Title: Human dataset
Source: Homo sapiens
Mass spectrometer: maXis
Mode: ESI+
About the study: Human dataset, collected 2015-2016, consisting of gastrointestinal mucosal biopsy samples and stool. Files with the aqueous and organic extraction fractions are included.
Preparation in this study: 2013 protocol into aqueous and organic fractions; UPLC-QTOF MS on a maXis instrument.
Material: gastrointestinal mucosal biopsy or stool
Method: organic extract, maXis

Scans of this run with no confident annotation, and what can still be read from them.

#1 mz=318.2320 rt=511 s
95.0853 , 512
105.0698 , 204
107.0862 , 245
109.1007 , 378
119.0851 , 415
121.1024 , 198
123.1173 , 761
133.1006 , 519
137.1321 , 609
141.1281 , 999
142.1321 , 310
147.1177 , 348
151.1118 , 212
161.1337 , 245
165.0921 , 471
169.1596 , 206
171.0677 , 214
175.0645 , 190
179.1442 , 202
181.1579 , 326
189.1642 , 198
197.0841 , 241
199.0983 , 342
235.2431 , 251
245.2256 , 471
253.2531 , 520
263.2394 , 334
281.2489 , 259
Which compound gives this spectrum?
By mass alone: 169.1596 C11H21O+, 141.1281 C9H17O+, 137.1321 C10H17+, 123.1173 C9H15+, 107.0862 C8H11+, 105.0698 C8H9+, 95.0853 C7H11+.

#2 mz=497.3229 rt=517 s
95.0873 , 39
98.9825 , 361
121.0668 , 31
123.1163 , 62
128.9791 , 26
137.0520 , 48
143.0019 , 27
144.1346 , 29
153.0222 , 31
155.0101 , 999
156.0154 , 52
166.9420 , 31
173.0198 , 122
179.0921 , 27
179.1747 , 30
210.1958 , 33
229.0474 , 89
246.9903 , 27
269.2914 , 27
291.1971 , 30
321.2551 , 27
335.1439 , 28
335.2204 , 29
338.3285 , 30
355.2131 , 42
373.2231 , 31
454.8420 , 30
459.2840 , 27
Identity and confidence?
A weak lead: LPG O-18:1, C24H49O8P, [M+H]+. (p = 0.59).
Peaks:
m/z 98.9825 H4O4P+
m/z 123.1163 C9H15+
m/z 155.0101 C3H8O5P+
m/z 173.0198 C3H10O6P+

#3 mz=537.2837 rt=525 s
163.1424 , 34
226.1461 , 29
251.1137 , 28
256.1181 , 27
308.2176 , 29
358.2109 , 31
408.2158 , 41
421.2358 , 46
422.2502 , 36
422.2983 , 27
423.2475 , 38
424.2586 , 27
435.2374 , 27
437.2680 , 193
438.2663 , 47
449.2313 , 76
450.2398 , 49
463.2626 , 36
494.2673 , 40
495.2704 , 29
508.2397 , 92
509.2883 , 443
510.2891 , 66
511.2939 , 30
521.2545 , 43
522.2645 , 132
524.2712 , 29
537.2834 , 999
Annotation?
Precursor loses CO to 509.2883. By mass alone: 163.1424 C7H19N2O2+.

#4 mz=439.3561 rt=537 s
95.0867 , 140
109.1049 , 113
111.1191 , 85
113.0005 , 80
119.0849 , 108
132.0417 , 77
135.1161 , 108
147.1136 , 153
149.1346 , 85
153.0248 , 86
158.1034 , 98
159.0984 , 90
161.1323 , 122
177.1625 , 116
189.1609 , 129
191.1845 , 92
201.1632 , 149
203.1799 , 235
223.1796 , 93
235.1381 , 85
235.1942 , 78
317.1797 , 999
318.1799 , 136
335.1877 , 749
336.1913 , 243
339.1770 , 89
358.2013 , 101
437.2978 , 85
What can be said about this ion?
Tentative composition C30H47O2+. Some main peaks are unassigned, so the spectrum may be mixed.

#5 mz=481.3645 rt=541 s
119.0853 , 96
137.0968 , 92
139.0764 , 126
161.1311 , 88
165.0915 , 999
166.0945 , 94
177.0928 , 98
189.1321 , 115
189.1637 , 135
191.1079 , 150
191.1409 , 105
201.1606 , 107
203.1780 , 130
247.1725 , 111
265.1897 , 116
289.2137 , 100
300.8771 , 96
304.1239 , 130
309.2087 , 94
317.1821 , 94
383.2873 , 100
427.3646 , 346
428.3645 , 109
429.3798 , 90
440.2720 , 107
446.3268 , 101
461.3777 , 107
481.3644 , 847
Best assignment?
Precursor loses H2O + NH3 to 446.3268. By mass alone: 137.0968 C9H13O+, 119.0853 C9H11+. Tentative formulas, best first: C27H49N2O5+, score 0.19.

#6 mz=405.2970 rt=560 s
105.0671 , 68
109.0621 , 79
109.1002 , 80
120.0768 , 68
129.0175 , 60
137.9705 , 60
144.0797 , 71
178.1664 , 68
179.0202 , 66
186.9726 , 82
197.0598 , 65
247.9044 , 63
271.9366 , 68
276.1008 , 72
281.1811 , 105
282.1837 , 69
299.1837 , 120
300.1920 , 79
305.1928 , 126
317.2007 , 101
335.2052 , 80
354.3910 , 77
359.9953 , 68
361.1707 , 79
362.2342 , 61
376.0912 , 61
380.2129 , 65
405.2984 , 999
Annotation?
Tentative composition C23H42NaO4+. Another ion of the same compound would help confirm this.

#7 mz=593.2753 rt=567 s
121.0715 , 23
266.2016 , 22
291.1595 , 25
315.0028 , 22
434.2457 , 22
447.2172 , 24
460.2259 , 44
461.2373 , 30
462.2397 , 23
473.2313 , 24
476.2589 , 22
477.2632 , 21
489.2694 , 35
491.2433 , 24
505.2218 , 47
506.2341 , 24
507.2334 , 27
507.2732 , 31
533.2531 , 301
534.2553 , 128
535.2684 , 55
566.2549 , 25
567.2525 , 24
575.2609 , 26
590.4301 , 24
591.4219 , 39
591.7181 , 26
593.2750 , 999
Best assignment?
Precursor loses C2H4O2 to 533.2531, C3H2O3 to 507.2732. Tentative formulas, best first: C27H46O12P+, score 0.28.

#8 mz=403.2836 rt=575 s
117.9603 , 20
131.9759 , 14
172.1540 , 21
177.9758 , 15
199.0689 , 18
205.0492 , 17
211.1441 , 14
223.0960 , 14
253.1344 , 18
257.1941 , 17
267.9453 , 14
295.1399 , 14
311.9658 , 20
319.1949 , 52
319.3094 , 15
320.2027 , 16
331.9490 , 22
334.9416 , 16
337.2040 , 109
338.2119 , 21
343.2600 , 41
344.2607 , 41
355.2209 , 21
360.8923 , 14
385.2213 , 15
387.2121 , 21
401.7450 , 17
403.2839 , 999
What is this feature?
Precursor loses C2H4O2 to 343.2600. By mass alone: 172.1540 C7H18N5+.
